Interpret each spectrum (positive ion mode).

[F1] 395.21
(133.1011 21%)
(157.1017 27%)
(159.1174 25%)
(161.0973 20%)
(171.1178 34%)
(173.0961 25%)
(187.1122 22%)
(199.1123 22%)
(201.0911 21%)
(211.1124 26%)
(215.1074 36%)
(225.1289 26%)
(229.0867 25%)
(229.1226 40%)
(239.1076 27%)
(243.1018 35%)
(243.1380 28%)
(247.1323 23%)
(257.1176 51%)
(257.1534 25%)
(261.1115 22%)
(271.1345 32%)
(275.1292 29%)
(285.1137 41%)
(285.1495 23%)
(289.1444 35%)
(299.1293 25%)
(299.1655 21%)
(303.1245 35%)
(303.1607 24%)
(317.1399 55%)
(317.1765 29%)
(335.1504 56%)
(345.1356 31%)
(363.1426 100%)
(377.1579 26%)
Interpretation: Likely calcium adduct ion: CaC18H33N3O4+. RT 7.8 min.

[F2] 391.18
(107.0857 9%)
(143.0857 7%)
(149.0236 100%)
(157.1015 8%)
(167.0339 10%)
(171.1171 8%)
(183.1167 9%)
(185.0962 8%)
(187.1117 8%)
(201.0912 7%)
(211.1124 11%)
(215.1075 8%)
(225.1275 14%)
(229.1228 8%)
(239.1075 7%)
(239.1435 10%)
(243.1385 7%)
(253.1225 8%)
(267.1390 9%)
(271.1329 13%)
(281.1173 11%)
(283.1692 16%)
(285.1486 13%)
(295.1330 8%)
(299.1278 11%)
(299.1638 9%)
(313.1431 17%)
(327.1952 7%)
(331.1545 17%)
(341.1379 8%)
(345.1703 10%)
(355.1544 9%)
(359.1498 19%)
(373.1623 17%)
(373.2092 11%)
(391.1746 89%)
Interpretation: Fragments with one fitting formula: 171.1171 C13H15+, 143.0857 C11H11+, 107.0857 C8H11+. RT 7.8 min.

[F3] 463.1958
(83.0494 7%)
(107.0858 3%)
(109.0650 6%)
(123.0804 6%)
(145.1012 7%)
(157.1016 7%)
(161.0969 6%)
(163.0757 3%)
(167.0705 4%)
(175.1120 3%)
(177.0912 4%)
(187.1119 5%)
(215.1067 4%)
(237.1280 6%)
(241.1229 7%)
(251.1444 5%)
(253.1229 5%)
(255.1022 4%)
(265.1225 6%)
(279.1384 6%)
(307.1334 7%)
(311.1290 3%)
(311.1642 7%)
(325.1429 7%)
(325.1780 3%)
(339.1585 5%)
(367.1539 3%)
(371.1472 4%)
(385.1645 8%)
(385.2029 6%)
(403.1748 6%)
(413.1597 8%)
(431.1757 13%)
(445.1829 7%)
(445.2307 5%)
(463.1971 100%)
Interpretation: Fragments with one fitting formula: 145.1012 C11H13+, 109.0650 C7H9O+, 107.0858 C8H11+, 83.0494 C5H7O+. RT 7.9 min.

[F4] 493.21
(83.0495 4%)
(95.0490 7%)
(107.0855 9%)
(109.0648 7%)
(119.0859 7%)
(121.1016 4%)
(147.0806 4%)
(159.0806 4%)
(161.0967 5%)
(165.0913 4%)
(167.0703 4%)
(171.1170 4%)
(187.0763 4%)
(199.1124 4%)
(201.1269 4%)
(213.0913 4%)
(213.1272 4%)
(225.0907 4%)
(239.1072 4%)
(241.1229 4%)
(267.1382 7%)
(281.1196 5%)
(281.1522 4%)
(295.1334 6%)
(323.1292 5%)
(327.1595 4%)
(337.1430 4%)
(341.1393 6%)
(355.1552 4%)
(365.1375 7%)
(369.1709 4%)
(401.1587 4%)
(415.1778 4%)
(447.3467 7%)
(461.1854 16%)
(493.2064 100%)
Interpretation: Fragments with one fitting formula: 171.1170 C13H15+, 121.1016 C9H13+, 119.0859 C9H11+, 107.0855 C8H11+, 83.0495 C5H7O+. RT 7.9 min.

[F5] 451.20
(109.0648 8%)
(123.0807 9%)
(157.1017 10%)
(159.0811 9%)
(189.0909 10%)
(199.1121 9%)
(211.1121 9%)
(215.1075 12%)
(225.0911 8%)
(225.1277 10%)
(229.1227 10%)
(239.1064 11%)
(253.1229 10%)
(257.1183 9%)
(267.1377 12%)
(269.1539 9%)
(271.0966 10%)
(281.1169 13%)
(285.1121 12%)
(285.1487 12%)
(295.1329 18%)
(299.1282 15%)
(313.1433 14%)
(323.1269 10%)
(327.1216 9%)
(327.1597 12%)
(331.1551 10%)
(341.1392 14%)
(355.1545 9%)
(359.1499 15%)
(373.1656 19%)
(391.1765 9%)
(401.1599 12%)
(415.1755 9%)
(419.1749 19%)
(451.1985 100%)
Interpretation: Likely calcium adduct ion: CaC17H36N4O5Cl+. RT 7.8 min.

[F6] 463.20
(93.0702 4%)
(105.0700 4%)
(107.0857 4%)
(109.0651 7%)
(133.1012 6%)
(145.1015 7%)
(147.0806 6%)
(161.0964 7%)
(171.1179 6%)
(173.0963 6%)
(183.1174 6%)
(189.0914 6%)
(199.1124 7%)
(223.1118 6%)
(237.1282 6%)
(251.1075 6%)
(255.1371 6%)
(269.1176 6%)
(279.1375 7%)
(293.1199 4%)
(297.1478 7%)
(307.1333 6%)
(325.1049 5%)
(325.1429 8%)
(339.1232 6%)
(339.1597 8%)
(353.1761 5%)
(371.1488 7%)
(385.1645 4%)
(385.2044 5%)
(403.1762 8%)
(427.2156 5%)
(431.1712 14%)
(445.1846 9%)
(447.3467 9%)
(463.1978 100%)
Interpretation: Fragments with one fitting formula: 171.1179 C13H15+, 145.1015 C11H13+, 133.1012 C10H13+, 109.0651 C7H9O+, 107.0857 C8H11+, 105.0700 C8H9+, 93.0702 C7H9+. RT 7.7 min.

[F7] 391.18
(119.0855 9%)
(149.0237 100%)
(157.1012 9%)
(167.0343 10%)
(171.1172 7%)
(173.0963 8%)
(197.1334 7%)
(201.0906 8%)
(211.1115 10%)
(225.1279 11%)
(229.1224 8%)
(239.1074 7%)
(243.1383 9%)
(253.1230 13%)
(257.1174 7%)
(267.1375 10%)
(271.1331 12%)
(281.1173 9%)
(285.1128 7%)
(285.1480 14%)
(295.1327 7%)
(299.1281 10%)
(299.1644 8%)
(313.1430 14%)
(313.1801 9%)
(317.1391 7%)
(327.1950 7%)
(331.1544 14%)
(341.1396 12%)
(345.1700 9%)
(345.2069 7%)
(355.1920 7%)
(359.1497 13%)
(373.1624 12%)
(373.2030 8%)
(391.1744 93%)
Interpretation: Fragments with one fitting formula: 171.1172 C13H15+, 119.0855 C9H11+. RT 7.9 min.

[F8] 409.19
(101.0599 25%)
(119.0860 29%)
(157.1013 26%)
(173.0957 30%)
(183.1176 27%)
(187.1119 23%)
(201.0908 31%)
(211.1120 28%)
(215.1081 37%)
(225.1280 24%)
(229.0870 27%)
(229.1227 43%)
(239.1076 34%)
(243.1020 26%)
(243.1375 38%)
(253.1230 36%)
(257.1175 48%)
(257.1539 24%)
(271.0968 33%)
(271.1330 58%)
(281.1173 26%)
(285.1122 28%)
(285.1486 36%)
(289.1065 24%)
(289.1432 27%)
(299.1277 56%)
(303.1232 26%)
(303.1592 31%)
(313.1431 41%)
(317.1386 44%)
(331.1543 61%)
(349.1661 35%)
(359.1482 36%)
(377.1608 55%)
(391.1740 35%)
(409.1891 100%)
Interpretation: Likely calcium adduct ion: CaC17H36NO5Cl+. RT 7.9 min.

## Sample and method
Source given for the study: environmental samples
Acquired on: Q Exactive
Extract: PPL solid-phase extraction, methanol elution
Material: seawater dissolved organic matter
Method: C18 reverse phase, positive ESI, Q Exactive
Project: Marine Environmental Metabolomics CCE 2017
